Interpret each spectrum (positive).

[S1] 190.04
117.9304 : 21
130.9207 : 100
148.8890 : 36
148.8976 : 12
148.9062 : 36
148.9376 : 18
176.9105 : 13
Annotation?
Reads as inorganic or metal-containing ion. This scan alone may not settle the call. RT = 11.0 min

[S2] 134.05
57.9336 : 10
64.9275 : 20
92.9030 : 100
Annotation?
Reads as inorganic or metal-containing ion. RT = 11.0 min

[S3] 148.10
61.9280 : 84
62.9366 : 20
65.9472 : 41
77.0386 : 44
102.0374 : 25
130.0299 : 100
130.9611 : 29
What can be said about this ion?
Reads as inorganic or metal-containing ion. This scan alone may not settle the call. RT = 11.0 min

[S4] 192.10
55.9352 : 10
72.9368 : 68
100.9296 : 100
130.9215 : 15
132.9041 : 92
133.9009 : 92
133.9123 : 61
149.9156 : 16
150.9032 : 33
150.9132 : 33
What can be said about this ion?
Reads as inorganic or metal-containing ion. RT = 11.0 min

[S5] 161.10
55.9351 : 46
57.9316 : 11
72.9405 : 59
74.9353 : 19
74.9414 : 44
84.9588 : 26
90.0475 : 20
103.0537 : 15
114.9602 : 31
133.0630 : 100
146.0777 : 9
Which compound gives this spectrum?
Reads as inorganic or metal-containing ion. This scan alone may not settle the call. RT = 11.0 min

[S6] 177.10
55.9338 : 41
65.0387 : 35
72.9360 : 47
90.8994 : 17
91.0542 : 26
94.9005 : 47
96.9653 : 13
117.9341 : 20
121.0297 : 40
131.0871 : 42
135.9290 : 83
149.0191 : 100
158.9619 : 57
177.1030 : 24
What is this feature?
Reads as inorganic or metal-containing ion. This scan alone may not settle the call. RT = 11.0 min

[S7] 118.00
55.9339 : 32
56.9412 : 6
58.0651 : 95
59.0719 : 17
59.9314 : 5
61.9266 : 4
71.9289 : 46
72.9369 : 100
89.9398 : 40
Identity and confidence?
Reads as inorganic or metal-containing ion. RT = 11.0 min

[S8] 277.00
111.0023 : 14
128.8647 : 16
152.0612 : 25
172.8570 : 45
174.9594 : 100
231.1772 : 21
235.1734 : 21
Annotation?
Reads as inorganic or metal-containing ion. This scan alone may not settle the call. RT = 11.0 min

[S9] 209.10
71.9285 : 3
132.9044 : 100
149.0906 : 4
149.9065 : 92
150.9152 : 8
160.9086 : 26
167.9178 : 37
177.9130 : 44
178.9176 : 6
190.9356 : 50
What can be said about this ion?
Reads as inorganic or metal-containing ion. RT = 11.0 min

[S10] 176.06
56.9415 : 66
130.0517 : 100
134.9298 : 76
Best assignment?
Reads as inorganic or metal-containing ion. This scan alone may not settle the call. RT = 11.1 min

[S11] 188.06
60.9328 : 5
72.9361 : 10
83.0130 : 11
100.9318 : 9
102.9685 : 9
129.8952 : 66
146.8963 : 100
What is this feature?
Reads as inorganic or metal-containing ion. RT = 11.1 min

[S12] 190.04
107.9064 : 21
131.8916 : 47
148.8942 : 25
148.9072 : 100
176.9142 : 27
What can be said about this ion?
Reads as inorganic or metal-containing ion. This scan alone may not settle the call. RT = 11.1 min

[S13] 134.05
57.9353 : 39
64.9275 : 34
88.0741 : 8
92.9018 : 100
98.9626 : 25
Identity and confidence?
Reads as inorganic or metal-containing ion. RT = 11.1 min

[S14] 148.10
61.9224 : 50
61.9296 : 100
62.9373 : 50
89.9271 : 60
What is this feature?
Reads as inorganic or metal-containing ion. This scan alone may not settle the call. RT = 11.1 min

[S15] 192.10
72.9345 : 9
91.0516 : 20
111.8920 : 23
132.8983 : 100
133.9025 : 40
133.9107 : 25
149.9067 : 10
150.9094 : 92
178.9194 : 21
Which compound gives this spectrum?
Reads as inorganic or metal-containing ion. RT = 11.1 min

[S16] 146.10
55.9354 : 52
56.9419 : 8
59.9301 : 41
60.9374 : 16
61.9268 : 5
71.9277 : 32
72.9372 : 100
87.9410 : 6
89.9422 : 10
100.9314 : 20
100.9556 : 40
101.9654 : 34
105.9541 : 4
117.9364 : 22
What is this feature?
Reads as inorganic or metal-containing ion. RT = 11.1 min

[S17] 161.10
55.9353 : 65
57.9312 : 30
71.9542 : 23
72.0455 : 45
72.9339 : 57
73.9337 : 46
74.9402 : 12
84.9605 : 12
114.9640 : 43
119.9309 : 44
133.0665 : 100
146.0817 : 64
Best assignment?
Reads as inorganic or metal-containing ion. This scan alone may not settle the call. RT = 11.1 min

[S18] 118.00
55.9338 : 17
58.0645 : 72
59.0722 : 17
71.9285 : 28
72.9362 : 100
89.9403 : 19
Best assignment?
Reads as inorganic or metal-containing ion. RT = 11.1 min

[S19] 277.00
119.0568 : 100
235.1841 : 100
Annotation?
Reads as inorganic or metal-containing ion. This scan alone may not settle the call. RT = 11.1 min

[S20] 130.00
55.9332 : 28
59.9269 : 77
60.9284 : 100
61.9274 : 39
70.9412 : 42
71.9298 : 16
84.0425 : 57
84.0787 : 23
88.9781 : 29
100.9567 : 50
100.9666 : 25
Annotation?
Reads as inorganic or metal-containing ion. RT = 11.1 min

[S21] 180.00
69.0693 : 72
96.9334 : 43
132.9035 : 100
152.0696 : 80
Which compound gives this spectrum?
Reads as inorganic or metal-containing ion. This scan alone may not settle the call. RT = 11.1 min

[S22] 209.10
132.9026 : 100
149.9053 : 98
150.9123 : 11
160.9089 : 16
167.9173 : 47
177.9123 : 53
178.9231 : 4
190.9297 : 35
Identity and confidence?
Reads as inorganic or metal-containing ion. RT = 11.1 min

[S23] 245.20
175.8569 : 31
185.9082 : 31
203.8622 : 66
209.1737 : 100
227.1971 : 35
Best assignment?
Reads as inorganic or metal-containing ion. This scan alone may not settle the call. RT = 11.1 min

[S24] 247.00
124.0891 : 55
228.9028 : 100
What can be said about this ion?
Reads as inorganic or metal-containing ion. This scan alone may not settle the call. RT = 11.1 min

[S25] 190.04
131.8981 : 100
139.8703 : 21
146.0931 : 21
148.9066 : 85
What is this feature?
Reads as inorganic or metal-containing ion. This scan alone may not settle the call. RT = 11.1 min

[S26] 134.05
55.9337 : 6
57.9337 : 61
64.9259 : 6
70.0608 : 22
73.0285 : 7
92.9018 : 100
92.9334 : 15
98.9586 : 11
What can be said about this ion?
Reads as inorganic or metal-containing ion. This scan alone may not settle the call. RT = 11.1 min

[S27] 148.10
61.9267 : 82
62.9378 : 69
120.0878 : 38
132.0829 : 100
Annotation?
Reads as inorganic or metal-containing ion. This scan alone may not settle the call. RT = 11.1 min

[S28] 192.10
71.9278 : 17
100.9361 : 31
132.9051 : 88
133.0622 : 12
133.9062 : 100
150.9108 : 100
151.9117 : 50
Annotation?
Reads as inorganic or metal-containing ion. RT = 11.1 min

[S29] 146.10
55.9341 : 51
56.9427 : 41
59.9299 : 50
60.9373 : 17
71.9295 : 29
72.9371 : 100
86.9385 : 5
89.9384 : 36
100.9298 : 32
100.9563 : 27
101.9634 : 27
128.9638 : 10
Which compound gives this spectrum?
Reads as inorganic or metal-containing ion. RT = 11.1 min

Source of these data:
Mass spectrometer: ABI Sciex 5600 TripleTOF
Sample: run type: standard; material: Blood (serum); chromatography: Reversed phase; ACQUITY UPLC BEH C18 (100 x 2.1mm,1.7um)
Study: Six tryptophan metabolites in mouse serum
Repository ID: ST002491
